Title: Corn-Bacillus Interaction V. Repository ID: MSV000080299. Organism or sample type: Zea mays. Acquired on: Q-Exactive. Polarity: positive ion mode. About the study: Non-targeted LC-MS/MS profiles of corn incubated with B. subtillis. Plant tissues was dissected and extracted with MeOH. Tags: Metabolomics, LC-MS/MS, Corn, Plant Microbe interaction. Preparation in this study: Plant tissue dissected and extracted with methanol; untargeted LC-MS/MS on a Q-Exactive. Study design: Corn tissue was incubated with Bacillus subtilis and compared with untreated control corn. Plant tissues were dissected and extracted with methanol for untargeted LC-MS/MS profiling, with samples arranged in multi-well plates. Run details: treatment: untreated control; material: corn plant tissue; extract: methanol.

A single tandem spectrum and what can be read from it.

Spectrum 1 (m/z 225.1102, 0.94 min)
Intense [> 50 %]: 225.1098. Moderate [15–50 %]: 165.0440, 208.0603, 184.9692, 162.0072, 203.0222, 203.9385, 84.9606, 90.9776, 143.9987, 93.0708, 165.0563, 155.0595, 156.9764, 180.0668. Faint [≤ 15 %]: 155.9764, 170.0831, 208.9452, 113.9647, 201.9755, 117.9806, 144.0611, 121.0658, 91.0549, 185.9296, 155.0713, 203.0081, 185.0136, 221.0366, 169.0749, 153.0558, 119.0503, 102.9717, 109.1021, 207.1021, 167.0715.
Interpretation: Ion formula probably C10H18NaO4+. A better scan would help confirm this. Much of the strong signal is not assigned to this ion.
